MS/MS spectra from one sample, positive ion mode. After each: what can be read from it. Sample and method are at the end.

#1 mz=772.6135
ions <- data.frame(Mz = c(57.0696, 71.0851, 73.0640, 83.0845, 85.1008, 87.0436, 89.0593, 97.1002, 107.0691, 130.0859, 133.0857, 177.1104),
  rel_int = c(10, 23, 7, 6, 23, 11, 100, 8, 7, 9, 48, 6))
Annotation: [M+NH4]+ of C40H82O12; a weak lead is CCCCCCCCCCCCCCCCCCOCCOCCOCCOCCOCCOCCOCCOCCOCCOCCOCCO or something close to it. Likely class: Organooxygen compounds. Confidence 0.58. RT = 22.3 min.
Peak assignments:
- 57.0696: C4H9+
- 71.0851: C5H11+
- 73.0640: C4H9O+
- 83.0845: C6H11+
- 85.1008: C6H13+
- 87.0436: C4H7O2+
- 89.0593: C4H9O2+
- 97.1002: C7H13+
- 107.0691: C4H11O3+
- 133.0857: C6H13O3+
Chance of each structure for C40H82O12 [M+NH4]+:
- CCCCCCCCCCCCCCCCCCOCCOCCOCCOCCOCCOCCOCCOCCOCCOCCOCCO (58%)
- other (42%)

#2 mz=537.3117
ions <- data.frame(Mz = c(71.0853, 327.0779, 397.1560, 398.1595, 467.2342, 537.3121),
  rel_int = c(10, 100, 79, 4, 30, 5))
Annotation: Likely formula C33H45O4P ([M+H]+, ion C33H46O4P+). Confidence 0.80. RT = 22.7 min.
Peak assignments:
- 71.0853: C5H11+
- 327.0779: C18H16O4P+
- 397.1560: C23H26O4P+
- 467.2342: C28H36O4P+ loss of C5H10
- 537.3121: C33H46O4P+ (precursor)
Chance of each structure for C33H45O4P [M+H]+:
- tris[4-(2-methylbutan-2-yl)phenyl] phosphate, CCC(C)(C)c1ccc(OP(=O)(Oc2ccc(C(C)(C)CC)cc2)Oc2ccc(C(C)(C)CC)cc2)cc1 (42%)
- tris[2-(2-methylbutan-2-yl)phenyl] phosphate, CCC(C)(C)c1ccccc1OP(=O)(Oc1ccccc1C(C)(C)CC)Oc1ccccc1C(C)(C)CC (10%)
- other (48%)

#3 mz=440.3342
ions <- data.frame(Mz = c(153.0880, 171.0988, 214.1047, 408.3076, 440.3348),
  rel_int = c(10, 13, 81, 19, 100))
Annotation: Losses from the precursor: CH4O to 408.3076. Ranked ion formulas (unconfirmed): C23H47NNaO5+ 0.09. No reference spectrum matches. RT = 21.6 min

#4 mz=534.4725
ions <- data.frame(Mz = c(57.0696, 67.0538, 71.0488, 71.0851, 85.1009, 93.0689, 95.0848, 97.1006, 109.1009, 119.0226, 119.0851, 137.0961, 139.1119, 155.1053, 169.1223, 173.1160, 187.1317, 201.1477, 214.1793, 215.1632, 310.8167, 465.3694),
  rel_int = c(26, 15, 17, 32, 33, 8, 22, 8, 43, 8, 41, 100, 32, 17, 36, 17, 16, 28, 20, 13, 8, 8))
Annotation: Ranked ion formulas (unconfirmed): C30H64NO6+ 0.71. Top candidate: [M+NH4]+ of C30H60O6. Under C30H64NO6+: peaks explained: 215.1632 C12H23O3+, 214.1793 C12H24NO2+, 201.1477 C11H21O3+, 187.1317 C10H19O3+, 173.1160 C9H17O3+, 169.1223 C10H17O2+, 139.1119 C9H15O+, 137.0961 C9H13O+, 119.0851 C9H11+, 109.1009 C8H13+, 97.1006 C7H13+, 95.0848 C7H11+, 93.0689 C7H9+, 85.1009 C6H13+, 71.0851 C5H11+, 71.0488 C4H7O+, 67.0538 C5H7+, 57.0696 C4H9+. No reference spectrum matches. RT = 22.2 min

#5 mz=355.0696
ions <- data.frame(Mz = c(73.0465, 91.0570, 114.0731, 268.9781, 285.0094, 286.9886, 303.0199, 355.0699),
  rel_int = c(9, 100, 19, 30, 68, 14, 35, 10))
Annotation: Likely siloxane background ion. Confidence 0.95. RT = 21.7 min

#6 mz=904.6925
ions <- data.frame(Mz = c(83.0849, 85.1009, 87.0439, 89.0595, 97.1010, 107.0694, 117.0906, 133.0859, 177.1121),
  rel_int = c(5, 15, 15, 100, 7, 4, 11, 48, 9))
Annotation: Likely formula C46H94O15 ([M+NH4]+, ion C46H98NO15+). Likely class: Organooxygen compounds. Confidence 0.86. RT = 22.2 min.
Peak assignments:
- 83.0849: C6H11+
- 85.1009: C6H13+
- 87.0439: C4H7O2+
- 89.0595: C4H9O2+
- 97.1010: C7H13+
- 107.0694: C4H11O3+
- 117.0906: C6H13O2+
- 133.0859: C6H13O3+
- 177.1121: C8H17O4+
Chance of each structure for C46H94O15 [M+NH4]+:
- CCCCCCCCCCCCCCCCCCOCCOCCOCCOCCOCCOCCOCCOCCOCCOCCOCCOCCOCCOCCO (48%)
- other (52%)

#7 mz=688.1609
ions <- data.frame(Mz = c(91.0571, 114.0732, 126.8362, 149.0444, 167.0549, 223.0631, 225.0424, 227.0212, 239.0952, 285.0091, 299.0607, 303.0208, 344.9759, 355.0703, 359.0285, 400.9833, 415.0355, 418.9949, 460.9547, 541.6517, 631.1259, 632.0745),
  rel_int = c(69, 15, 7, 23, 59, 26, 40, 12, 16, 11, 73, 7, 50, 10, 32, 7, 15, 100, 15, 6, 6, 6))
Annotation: Likely siloxane background ion. Confidence 0.95. RT = 22.2 min

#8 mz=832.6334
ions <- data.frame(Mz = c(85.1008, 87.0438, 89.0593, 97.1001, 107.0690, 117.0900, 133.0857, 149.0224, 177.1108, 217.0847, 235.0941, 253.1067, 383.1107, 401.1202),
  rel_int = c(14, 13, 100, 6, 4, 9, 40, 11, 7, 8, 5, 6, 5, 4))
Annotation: [M+NH4]+ of C42H86O14; a weak lead is CCCCCCCCCCCCCCCCOCCOCCOCCOCCOCCOCCOCCOCCOCCOCCOCCOCCOCCO or something close to it. Confidence 0.51. RT = 21.5 min.
Peak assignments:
- 85.1008: C6H13+
- 87.0438: C4H7O2+
- 89.0593: C4H9O2+
- 97.1001: C7H13+
- 117.0900: C6H13O2+
- 133.0857: C6H13O3+
- 149.0224: C8H5O3+
- 177.1108: C8H17O4+
- 217.0847: C13H13O3+
- 253.1067: C13H17O5+
Chance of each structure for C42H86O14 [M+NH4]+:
- CCCCCCCCCCCCCCCCOCCOCCOCCOCCOCCOCCOCCOCCOCCOCCOCCOCCOCCO (35%)
- other (65%)

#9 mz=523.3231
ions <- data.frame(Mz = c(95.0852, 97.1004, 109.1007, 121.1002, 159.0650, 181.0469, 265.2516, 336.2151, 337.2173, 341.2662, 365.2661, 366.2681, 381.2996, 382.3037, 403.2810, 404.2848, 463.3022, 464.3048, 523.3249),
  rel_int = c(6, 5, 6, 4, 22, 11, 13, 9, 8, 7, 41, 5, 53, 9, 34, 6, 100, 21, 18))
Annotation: [M+Na]+ of C27H48O8; a weak lead is 2,3-diacetyloxypropyl 12-acetyloxyoctadecanoate, CCCCCCC(CCCCCCCCCCC(=O)OCC(COC(C)=O)OC(C)=O)OC(C)=O or something close to it. Confidence 0.51. RT = 21.4 min.
Peak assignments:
- 95.0852: C7H11+
- 97.1004: C7H13+
- 109.1007: C8H13+
- 121.1002: C9H13+
- 159.0650: C7H11O4+
- 181.0469: C7H10NaO4+
- 265.2516: C18H33O+
- 341.2662: C18H38NaO4+
- 365.2661: C20H38NaO4+
- 381.2996: C23H41O4+
- 403.2810: C23H40NaO4+
- 463.3022: C25H44NaO6+ loss of C2H4O2
- 523.3249: C27H48NaO8+ (precursor)
Chance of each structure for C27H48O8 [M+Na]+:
- 2,3-diacetyloxypropyl 12-acetyloxyoctadecanoate, CCCCCCC(CCCCCCCCCCC(=O)OCC(COC(C)=O)OC(C)=O)OC(C)=O (37%)
- 1,3-diacetyloxypropan-2-yl 12-acetyloxyoctadecanoate, CCCCCCC(CCCCCCCCCCC(=O)OC(COC(C)=O)COC(C)=O)OC(C)=O (7%)
- CCCCCCCC(CCCCCCCCCC(=O)OCC(COC(C)=O)OC(C)=O)OC(C)=O (6%)
- 2,3-diacetyloxypropyl 3-acetyloxyoctadecanoate, CCCCCCCCCCCCCCCC(CC(=O)OCC(COC(C)=O)OC(C)=O)OC(C)=O (3%)
- other (47%)

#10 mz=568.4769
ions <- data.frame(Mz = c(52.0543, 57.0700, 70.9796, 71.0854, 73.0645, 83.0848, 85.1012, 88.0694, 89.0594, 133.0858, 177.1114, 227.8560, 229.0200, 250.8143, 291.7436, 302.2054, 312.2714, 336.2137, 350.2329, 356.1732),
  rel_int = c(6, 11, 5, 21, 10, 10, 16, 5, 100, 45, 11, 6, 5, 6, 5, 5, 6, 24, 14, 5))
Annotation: [M+NH4]+ of C30H62O8; a weak lead is CCCCCCCCCCCCCCCCOCCOCCOCCOCCOCCOCCOCCO or something close to it. Likely class: Organooxygen compounds. Confidence 0.62. RT = 21.7 min.
Peak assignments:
- 57.0700: C4H9+
- 71.0854: C5H11+
- 73.0645: C4H9O+
- 83.0848: C6H11+
- 85.1012: C6H13+
Chance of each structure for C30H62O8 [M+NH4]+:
- CCCCCCCCCCCCCCCCOCCOCCOCCOCCOCCOCCOCCO (62%)
- other (38%)

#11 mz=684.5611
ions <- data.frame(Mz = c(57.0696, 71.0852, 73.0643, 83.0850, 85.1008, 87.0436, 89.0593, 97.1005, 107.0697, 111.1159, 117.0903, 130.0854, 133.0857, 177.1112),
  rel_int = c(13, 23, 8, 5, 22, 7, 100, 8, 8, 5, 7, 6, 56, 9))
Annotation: [M+NH4]+ of C36H74O10; a weak lead is CCCCCCCCCCCCCCCCCCOCCOCCOCCOCCOCCOCCOCCOCCOCCO or something close to it. Likely class: Organooxygen compounds. Confidence 0.54. RT = 22.4 min.
Peak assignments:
- 57.0696: C4H9+
- 71.0852: C5H11+
- 73.0643: C4H9O+
- 83.0850: C6H11+
- 85.1008: C6H13+
- 87.0436: C4H7O2+
- 97.1005: C7H13+
- 107.0697: C4H11O3+
- 111.1159: C8H15+
- 117.0903: C6H13O2+
Chance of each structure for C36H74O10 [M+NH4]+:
- CCCCCCCCCCCCCCCCCCOCCOCCOCCOCCOCCOCCOCCOCCOCCO (54%)
- other (46%)

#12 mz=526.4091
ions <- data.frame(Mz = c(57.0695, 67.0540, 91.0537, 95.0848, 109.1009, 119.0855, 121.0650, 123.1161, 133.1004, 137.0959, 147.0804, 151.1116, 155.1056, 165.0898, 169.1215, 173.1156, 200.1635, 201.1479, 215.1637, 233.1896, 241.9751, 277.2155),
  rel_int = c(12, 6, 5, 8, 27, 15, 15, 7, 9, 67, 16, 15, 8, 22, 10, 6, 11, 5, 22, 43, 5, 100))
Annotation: Best ion formula, uncertain: C30H56NO6+. Confidence 0.66. RT = 21.8 min.
Peak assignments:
- 57.0695: C4H9+
- 67.0540: C5H7+
- 91.0537: C7H7+
- 95.0848: C7H11+
- 109.1009: C8H13+
- 119.0855: C9H11+
- 121.0650: C8H9O+
- 123.1161: C9H15+
- 133.1004: C10H13+
- 137.0959: C9H13O+
- 147.0804: C10H11O+
- 151.1116: C10H15O+
- 155.1056: C9H15O2+
- 165.0898: C10H13O2+
- 169.1215: C10H17O2+
- 200.1635: C11H22NO2+
- 201.1479: C11H21O3+
- 215.1637: C12H23O3+
- 233.1896: C16H25O+
- 277.2155: C18H29O2+

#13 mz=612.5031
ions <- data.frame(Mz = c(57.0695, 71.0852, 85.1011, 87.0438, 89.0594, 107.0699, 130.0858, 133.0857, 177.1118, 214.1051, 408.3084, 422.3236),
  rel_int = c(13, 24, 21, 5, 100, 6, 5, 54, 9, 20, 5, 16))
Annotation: [M+NH4]+ of C32H66O9; a weak lead is CCCCCCCCCCCCCCCCOCCOCCOCCOCCOCCOCCOCCOCCO or something close to it. Likely class: Organooxygen compounds. Confidence 0.68. RT = 21.7 min.
Peak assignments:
- 57.0695: C4H9+
- 71.0852: C5H11+
- 85.1011: C6H13+
- 87.0438: C4H7O2+
- 107.0699: C4H11O3+
Chance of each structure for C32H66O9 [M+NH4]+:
- CCCCCCCCCCCCCCCCOCCOCCOCCOCCOCCOCCOCCOCCO (68%)
- other (32%)

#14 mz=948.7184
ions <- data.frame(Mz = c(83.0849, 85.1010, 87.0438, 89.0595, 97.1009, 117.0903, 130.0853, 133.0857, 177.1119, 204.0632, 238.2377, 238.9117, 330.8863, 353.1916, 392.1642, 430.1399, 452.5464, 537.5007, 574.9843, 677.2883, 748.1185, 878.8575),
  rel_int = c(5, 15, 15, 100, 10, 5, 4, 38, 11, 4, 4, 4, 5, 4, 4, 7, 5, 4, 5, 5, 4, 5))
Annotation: Likely formula C48H98O16 ([M+NH4]+, ion C48H102NO16+). Confidence 0.84. RT = 22.2 min.
Peak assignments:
- 83.0849: C6H11+
- 85.1010: C6H13+
- 87.0438: C4H7O2+
- 89.0595: C4H9O2+
- 97.1009: C7H13+
- 117.0903: C6H13O2+
- 133.0857: C6H13O3+
- 177.1119: C8H17O4+
Chance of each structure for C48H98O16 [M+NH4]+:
- CCCCCCCCCCCCCCCCCCOCCOCCOCCOCCOCCOCCOCCOCCOCCOCCOCCOCCOCCOCCOCCO (48%)
- other (52%)

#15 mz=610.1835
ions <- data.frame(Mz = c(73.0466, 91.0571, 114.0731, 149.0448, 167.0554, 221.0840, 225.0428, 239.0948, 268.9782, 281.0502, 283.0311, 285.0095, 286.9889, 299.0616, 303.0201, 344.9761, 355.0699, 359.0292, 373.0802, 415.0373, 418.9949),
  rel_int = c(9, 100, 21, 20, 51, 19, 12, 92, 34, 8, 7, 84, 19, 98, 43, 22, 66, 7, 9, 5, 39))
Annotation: Likely siloxane background ion. Confidence 0.95. RT = 22.6 min

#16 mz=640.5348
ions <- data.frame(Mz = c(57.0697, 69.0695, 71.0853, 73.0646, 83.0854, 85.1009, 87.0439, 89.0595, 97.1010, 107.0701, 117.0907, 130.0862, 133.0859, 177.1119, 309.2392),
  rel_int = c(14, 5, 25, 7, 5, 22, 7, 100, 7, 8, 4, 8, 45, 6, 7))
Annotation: [M+NH4]+ of C34H70O9; a weak lead is CCCCCCCCCCCCCCCCCCOCCOCCOCCOCCOCCOCCOCCOCCO or something close to it. Likely class: Organooxygen compounds. Confidence 0.60. RT = 22.4 min.
Peak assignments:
- 57.0697: C4H9+
- 69.0695: C5H9+
- 71.0853: C5H11+
- 73.0646: C4H9O+
- 83.0854: C6H11+
- 85.1009: C6H13+
- 87.0439: C4H7O2+
- 97.1010: C7H13+
- 107.0701: C4H11O3+
- 117.0907: C6H13O2+
Chance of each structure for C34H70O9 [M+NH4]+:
- CCCCCCCCCCCCCCCCCCOCCOCCOCCOCCOCCOCCOCCOCCO (60%)
- other (40%)

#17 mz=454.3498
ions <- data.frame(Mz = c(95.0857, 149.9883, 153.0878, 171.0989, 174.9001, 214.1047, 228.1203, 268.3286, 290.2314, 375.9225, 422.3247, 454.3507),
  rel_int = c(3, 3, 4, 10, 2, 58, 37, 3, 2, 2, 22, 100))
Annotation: Best ion formula, uncertain: C24H49NNaO5+. Confidence 0.71. RT = 21.9 min.
Peak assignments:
- 95.0857: C7H11+
- 153.0878: C7H14NaO2+
- 171.0989: C7H16NaO3+
- 214.1047: C8H17NNaO4+
- 228.1203: C9H19NNaO4+
- 290.2314: C15H32NO4+
- 422.3247: C23H45NNaO4+ loss of CH4O
- 454.3507: C24H49NNaO5+ (precursor)

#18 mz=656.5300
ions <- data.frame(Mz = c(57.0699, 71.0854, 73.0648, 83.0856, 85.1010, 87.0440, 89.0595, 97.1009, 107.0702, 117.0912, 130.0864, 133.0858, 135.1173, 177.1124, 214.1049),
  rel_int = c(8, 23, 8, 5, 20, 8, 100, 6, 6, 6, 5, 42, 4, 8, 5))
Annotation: [M+NH4]+ of C34H70O10; a weak lead is CCCCCCCCCCCCCCCCOCCOCCOCCOCCOCCOCCOCCOCCOCCO or something close to it. Likely class: Organooxygen compounds. Confidence 0.69. RT = 21.6 min.
Peak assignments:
- 57.0699: C4H9+
- 71.0854: C5H11+
- 73.0648: C4H9O+
- 83.0856: C6H11+
- 85.1010: C6H13+
- 87.0440: C4H7O2+
- 97.1009: C7H13+
- 107.0702: C4H11O3+
- 117.0912: C6H13O2+
- 135.1173: C10H15+
Chance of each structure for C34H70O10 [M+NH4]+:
- CCCCCCCCCCCCCCCCOCCOCCOCCOCCOCCOCCOCCOCCOCCO (69%)
- other (31%)

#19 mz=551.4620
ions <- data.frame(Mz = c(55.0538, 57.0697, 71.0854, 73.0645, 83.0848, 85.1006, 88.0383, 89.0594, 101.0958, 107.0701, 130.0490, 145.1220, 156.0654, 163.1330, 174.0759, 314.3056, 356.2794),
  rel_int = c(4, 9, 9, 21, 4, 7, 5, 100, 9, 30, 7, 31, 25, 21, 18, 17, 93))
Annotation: Low-mass fragments fit 174.0759 C7H12NO4+, 163.1330 C8H19O3+, 156.0654 C7H10NO3+, 145.1220 C8H17O2+, 130.0490 C5H8NO3+, 107.0701 C4H11O3+, 101.0958 C6H13O+, 89.0594 C4H9O2+, 85.1006 C6H13+, 73.0645 C4H9O+, 71.0854 C5H11+, 57.0697 C4H9+. No formula scored well. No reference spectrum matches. RT = 21.4 min

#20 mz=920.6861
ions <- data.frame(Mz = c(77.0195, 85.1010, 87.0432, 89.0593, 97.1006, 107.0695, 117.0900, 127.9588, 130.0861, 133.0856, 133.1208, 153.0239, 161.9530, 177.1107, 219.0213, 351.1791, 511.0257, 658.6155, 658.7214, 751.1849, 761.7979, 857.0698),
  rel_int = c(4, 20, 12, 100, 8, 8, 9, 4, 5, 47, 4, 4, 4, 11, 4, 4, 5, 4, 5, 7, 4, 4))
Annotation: [M+NH4]+ of C46H94O16; a weak lead is CCCCCCCCCCCCCCCCOCCOCCOCCOCCOCCOCCOCCOCCOCCOCCOCCOCCOCCOCCOCCO or something close to it. Likely class: Organooxygen compounds. Confidence 0.51. RT = 21.4 min.
Peak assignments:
- 85.1010: C6H13+
- 87.0432: C4H7O2+
- 89.0593: C4H9O2+
- 97.1006: C7H13+
- 107.0695: C4H11O3+
- 117.0900: C6H13O2+
- 133.0856: C6H13O3+
- 351.1791: C19H27O6+
Chance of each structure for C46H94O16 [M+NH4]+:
- CCCCCCCCCCCCCCCCOCCOCCOCCOCCOCCOCCOCCOCCOCCOCCOCCOCCOCCOCCOCCO (37%)
- other (63%)

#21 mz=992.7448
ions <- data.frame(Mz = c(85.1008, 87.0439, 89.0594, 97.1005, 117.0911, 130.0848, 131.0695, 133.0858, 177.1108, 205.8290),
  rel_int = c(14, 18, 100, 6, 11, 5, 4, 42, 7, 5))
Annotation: Likely formula C50H102O17 ([M+NH4]+, ion C50H106NO17+). Confidence 0.89. RT = 22.2 min.
Peak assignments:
- 85.1008: C6H13+
- 87.0439: C4H7O2+
- 89.0594: C4H9O2+
- 97.1005: C7H13+
- 117.0911: C6H13O2+
- 131.0695: C6H11O3+
- 133.0858: C6H13O3+
Chance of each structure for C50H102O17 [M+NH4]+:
- CCCCCCCCCCCCCCCCCCOCCOCCOCCOCCOCCOCCOCCOCCOCCOCCOCCOCCOCCOCCOCCOCCO (52%)
- CC(C)CCCCCCCCCCCCCCCOCCOCCOCCOCCOCCOCCOCCOCCOCCOCCOCCOCCOCCOCCOCCOCCO (4%)
- other (44%)

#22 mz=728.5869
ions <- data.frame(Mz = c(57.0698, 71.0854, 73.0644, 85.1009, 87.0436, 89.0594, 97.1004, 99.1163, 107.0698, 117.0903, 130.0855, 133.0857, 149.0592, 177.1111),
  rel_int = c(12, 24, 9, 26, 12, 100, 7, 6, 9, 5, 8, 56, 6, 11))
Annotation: [M+NH4]+ of C38H78O11; a weak lead is CCCCCCCCCCCCCCCCCCOCCOCCOCCOCCOCCOCCOCCOCCOCCOCCO or something close to it. Likely class: Organooxygen compounds. Confidence 0.67. RT = 22.4 min.
Peak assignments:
- 57.0698: C4H9+
- 71.0854: C5H11+
- 73.0644: C4H9O+
- 85.1009: C6H13+
- 87.0436: C4H7O2+
- 97.1004: C7H13+
- 99.1163: C7H15+
- 107.0698: C4H11O3+
- 117.0903: C6H13O2+
- 149.0592: C9H9O2+
Chance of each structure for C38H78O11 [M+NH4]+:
- CCCCCCCCCCCCCCCCCCOCCOCCOCCOCCOCCOCCOCCOCCOCCOCCO (67%)
- other (33%)

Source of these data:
Instrument: Q Exactive
Run type: blank
Study: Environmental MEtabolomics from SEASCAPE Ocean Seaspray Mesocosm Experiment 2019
